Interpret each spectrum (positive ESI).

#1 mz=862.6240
peak 252.269 / 14; peak 253.273 / 5; peak 264.267 / 100 "C18H34N+";
peak 265.270 / 20; peak 282.280 / 21; peak 283.280 / 5;
peak 502.504 / 5; peak 520.507 / 44 "C34H66NO2+"; peak 521.510 / 15;
peak 522.513 / 6; peak 844.609 / 13 "C46H86NO12+ loss of H2O"; peak 845.625 / 5
ID: C46H88NO13+; most likely C46H87NO13 as [M+H]+. No structure assigned. Class: Sphingolipids. This scan alone may not settle the call. It comes off at 495 s.

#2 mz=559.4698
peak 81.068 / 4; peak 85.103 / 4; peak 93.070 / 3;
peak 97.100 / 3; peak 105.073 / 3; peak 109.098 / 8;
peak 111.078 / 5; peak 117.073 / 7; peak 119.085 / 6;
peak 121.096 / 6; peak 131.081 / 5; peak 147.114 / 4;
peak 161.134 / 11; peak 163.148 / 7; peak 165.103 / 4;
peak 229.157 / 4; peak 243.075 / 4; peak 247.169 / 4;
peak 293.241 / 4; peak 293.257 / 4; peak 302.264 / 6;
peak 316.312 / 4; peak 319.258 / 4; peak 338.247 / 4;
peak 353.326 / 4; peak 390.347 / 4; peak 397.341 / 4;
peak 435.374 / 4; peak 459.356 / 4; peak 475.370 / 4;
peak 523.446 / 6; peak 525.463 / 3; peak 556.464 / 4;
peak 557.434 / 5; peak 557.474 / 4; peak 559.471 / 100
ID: Tentative composition C36H63O4+. This scan alone may not settle the call. It comes off at 513 s.

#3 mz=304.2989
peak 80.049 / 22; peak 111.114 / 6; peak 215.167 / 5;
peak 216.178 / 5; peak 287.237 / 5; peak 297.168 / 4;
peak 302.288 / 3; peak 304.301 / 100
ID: By mass alone: 80.049 C5H6N+. Candidate ion formulas, none certain: C21H38N+ (score 0.21, explains 26%). It comes off at 393 s.

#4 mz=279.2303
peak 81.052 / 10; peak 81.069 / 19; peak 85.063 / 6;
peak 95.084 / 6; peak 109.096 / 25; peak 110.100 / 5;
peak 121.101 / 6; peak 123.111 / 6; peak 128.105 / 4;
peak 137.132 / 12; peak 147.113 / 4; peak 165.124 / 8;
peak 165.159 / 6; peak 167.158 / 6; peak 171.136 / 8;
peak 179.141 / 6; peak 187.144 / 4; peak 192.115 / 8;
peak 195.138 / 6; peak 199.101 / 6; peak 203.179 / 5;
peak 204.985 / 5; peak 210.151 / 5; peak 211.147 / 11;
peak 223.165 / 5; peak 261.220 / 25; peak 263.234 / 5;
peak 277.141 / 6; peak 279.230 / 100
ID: Tentative composition C18H31O2+. It comes off at 507 s.

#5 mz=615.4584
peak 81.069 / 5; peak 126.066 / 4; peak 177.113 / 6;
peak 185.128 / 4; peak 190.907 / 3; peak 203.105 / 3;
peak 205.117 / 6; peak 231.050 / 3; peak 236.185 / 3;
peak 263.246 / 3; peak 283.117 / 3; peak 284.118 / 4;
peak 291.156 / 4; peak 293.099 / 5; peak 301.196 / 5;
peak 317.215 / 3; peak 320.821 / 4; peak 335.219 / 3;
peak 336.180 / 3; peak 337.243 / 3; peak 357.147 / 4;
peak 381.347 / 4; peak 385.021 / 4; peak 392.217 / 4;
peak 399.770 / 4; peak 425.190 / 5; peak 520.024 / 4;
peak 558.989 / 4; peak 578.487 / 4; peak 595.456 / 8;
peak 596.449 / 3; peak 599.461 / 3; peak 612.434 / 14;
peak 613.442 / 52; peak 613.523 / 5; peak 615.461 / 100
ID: Tentative composition C36H64NaO6+. It comes off at 427 s.

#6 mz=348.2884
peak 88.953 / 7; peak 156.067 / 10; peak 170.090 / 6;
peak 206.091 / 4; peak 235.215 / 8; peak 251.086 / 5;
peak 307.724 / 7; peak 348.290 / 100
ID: Tentative composition C22H38NO2+. This scan alone may not settle the call. It comes off at 364 s.

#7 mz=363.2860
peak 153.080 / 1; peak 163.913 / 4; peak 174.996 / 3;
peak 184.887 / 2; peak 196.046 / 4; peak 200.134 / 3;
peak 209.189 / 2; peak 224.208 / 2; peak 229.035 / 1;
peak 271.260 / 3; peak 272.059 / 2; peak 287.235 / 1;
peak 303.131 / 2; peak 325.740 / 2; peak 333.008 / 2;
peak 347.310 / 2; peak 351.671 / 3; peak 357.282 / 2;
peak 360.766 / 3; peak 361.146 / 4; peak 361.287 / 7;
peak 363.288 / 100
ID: Tentative composition C21H40NaO3+. Another ion of the same compound would help confirm this. It comes off at 418 s.

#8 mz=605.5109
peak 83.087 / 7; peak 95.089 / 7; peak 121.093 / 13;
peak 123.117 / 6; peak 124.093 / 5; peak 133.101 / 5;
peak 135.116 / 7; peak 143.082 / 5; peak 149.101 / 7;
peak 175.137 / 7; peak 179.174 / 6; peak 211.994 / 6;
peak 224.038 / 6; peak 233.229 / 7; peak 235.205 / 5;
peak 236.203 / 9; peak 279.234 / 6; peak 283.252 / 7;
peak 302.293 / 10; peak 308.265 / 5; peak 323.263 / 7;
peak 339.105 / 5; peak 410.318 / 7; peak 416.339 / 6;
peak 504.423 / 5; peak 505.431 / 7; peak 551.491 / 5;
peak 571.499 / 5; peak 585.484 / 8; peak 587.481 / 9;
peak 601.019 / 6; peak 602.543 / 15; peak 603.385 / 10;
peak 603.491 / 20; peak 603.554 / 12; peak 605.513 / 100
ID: By mass alone: 135.116 C10H15+, 133.101 C10H13+, 123.117 C9H15+. It comes off at 556 s.

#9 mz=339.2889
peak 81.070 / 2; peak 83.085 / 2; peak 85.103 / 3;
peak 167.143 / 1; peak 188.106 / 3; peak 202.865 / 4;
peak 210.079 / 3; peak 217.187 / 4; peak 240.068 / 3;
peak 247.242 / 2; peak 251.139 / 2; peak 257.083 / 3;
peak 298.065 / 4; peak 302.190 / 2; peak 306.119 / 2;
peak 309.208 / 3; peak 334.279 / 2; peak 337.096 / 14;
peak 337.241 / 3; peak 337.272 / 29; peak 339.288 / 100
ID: Tentative composition C21H39O3+. It comes off at 408 s.

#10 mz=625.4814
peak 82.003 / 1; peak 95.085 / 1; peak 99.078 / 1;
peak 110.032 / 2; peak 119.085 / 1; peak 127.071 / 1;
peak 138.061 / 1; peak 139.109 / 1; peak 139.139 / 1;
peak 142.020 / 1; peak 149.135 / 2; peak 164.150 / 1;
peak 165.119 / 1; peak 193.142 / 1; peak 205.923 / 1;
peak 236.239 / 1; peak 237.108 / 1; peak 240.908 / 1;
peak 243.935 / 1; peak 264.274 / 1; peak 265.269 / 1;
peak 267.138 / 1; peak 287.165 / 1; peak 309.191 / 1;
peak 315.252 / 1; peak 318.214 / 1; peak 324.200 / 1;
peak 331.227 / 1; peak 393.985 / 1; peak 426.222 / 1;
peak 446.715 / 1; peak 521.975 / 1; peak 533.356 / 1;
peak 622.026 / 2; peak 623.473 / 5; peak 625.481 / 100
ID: By mass alone: 119.085 C9H11+, 95.085 C7H11+. It comes off at 524 s.

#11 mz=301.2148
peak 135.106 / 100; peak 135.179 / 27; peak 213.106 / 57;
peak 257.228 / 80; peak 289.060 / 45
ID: Tentative composition C18H30NaO2+. Another ion of the same compound would help confirm this. Some main peaks are unassigned, so the spectrum may be mixed. It comes off at 363 s.

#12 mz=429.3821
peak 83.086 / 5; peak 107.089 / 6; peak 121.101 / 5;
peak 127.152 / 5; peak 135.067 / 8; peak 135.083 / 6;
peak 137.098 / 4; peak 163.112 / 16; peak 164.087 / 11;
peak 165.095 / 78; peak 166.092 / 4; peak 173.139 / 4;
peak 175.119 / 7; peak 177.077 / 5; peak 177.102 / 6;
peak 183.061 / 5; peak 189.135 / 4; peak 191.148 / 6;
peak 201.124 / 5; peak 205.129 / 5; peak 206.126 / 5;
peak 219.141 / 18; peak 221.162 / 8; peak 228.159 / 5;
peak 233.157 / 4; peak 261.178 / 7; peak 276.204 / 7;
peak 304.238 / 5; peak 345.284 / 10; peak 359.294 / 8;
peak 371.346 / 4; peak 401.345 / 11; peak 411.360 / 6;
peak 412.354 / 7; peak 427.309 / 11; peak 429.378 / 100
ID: By mass alone: 121.101 C9H13+, 83.086 C6H11+. It comes off at 562 s.

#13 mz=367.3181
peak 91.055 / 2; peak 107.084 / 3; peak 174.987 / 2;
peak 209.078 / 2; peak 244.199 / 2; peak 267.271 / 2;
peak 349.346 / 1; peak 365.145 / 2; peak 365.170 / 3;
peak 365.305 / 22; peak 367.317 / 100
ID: Composition C21H44NaO3+; not identified further. Another ion of the same compound would help confirm this. It comes off at 455 s.

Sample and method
Species: Homo sapiens
Instrument: maXis
Clinical group: healthy
Material: feces
Method: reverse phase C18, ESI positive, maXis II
Extract: methanol-water (1:1)
Title: twin study
Tags: fecal, NAFLD, twins
Repository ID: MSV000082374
